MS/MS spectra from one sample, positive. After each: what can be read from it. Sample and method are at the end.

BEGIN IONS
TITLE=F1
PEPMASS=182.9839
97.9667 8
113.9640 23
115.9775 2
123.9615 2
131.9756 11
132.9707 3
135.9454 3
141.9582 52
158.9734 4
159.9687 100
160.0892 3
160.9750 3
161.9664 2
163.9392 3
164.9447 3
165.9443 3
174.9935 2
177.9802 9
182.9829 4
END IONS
Reads as inorganic or metal-containing ion. Confidence 0.80. RT = 1.2 min

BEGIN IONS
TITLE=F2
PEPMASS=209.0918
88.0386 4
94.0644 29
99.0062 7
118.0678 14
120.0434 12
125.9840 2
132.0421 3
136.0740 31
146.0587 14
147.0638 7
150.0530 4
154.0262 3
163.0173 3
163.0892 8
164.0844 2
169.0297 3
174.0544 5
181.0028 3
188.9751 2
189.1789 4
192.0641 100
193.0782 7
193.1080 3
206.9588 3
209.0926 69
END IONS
C10H12N2O3, seen as [M+H]+; assigned to Kynurenine, Nc1ccccc1C(=O)CC(N)C(=O)O. Class: Organooxygen compounds. This scan alone may not settle the call. Confidence 0.93. RT = 0.9 min.
Structure candidates for C10H12N2O3 [M+H]+, most likely first: Kynurenine, Nc1ccccc1C(=O)CC(N)C(=O)O (0.93); other (0.07)
Fragment ions: 88.0386 = C3H6NO2+; 94.0644 = C6H8N+ (piece *c1ccccc1N); 120.0434 = C7H6NO+ (piece *C(=O)c1ccccc1N); 146.0587 = C9H8NO+ loss of CH5NO2; 174.0544 = C10H8NO2+ loss of H2O + NH3; 192.0641 = C10H10NO3+ loss of NH3; 209.0926 = C10H13N2O3+ (precursor)

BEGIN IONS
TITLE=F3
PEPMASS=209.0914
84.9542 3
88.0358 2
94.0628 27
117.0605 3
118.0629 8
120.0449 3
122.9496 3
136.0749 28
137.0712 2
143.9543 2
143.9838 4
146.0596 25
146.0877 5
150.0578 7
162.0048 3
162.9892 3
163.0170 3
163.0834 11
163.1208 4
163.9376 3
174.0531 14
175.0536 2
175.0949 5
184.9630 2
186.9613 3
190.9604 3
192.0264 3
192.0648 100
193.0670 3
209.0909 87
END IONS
[M+H]+ of C10H12N2O3, probably Kynurenine, Nc1ccccc1C(=O)CC(N)C(=O)O. This scan alone may not settle the call. Confidence 0.87. RT = 1.0 min.
Structure candidates for C10H12N2O3 [M+H]+, most likely first: Kynurenine, Nc1ccccc1C(=O)CC(N)C(=O)O (0.87); other (0.13)
Fragment ions: 136.0749 = C8H10NO+ (piece *CC(=O)c1ccccc1N); 146.0596 = C9H8NO+ loss of CH5NO2; 192.0648 = C10H10NO3+ loss of NH3; 209.0909 = C10H13N2O3+ (precursor)

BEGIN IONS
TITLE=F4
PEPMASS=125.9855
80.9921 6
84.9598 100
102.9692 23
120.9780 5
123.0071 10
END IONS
Reads as calcium adduct ion (CaC3H4NO2+). Confidence 0.89. RT = 1.1 min

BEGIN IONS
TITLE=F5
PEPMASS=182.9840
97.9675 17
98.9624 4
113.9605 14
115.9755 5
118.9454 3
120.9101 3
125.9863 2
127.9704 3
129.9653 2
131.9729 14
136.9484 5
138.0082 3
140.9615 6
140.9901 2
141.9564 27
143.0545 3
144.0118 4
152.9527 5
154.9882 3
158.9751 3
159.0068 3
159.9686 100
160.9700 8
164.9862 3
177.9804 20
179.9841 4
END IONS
Reads as inorganic or metal-containing ion. Confidence 0.80. RT = 1.3 min

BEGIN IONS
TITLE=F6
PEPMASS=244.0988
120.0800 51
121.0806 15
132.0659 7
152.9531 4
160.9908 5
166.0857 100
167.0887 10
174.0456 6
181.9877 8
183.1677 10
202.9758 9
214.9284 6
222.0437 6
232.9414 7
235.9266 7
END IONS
Candidate ion formulas, none certain: C14H14NO3+ (42% of fragment height); C11H18NO3S+ (43% of fragment height). Fragments with one fitting formula: 132.0659 C5H10NO3+. RT = 1.0 min

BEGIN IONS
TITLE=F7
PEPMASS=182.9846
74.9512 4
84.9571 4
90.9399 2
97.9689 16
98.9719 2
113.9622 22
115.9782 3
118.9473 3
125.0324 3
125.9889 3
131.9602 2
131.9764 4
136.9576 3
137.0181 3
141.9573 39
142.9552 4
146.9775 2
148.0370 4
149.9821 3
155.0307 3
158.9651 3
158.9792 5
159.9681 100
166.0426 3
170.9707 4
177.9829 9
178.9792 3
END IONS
Reads as inorganic or metal-containing ion. Confidence 0.80. RT = 1.2 min

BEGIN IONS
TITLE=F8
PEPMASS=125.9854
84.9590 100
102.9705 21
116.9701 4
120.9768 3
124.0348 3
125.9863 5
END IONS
Reads as calcium adduct ion (CaC3H4NO2+). Confidence 0.65. RT = 1.0 min

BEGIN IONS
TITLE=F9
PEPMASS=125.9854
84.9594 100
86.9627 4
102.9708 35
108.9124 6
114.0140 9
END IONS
Reads as calcium adduct ion (CaC3H4NO2+). This scan alone may not settle the call. Confidence 0.88. RT = 1.0 min

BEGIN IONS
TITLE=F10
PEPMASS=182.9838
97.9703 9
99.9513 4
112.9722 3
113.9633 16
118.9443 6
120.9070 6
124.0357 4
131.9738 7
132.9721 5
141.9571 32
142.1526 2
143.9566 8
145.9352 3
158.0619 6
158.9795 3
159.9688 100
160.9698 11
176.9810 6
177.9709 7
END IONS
Reads as inorganic or metal-containing ion. Confidence 0.80. RT = 1.2 min

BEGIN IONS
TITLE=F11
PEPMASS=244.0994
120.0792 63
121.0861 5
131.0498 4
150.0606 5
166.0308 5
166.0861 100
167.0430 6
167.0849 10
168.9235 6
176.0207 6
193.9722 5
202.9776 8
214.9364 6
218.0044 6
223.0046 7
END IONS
Candidate ion formulas, none certain: C11H18NO3S+ (49% of fragment height). RT = 1.1 min

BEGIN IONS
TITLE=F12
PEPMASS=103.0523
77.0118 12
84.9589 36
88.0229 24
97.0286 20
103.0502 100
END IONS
C3H7N2O2+; most likely C3H6N2O2 as [M+H]+. No structure assigned. RT = 1.1 min

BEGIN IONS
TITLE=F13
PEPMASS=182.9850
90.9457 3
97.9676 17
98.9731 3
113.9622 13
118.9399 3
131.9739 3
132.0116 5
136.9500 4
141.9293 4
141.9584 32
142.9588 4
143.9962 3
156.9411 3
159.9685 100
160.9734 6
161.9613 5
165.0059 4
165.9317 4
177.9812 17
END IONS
Reads as inorganic or metal-containing ion. Confidence 0.80. RT = 1.2 min

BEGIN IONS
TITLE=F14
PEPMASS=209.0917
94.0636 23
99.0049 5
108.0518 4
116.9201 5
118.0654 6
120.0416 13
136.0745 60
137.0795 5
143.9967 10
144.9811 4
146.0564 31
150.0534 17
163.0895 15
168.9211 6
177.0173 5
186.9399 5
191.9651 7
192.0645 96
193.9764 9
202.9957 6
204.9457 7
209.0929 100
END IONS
C10H12N2O3, seen as [M+H]+; assigned to Kynurenine, Nc1ccccc1C(=O)CC(N)C(=O)O. Class: Organooxygen compounds. This scan alone may not settle the call. Confidence 0.90. RT = 0.9 min.
Structure candidates for C10H12N2O3 [M+H]+, most likely first: Kynurenine, Nc1ccccc1C(=O)CC(N)C(=O)O (0.90); other (0.10)
Fragment ions: 118.0654 = C8H8N+ loss of C2H5NO3; 136.0745 = C8H10NO+ (piece *CC(=O)c1ccccc1N); 192.0645 = C10H10NO3+ loss of NH3; 209.0929 = C10H13N2O3+ (precursor)

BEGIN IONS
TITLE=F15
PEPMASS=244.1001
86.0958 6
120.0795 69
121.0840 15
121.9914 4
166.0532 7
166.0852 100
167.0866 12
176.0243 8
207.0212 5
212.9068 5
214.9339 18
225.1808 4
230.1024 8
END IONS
Candidate ion formulas, none certain: C11H18NO3S+ (52% of fragment height). Fragments with one fitting formula: 86.0958 C5H12N+. RT = 1.0 min

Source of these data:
Organism or sample type: Mus musculus
Acquired on: Bruker impact HD (Q-TOF)
Preparation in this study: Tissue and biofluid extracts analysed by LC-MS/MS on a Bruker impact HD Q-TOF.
Sample: time: embryonic day 17.5
Dataset: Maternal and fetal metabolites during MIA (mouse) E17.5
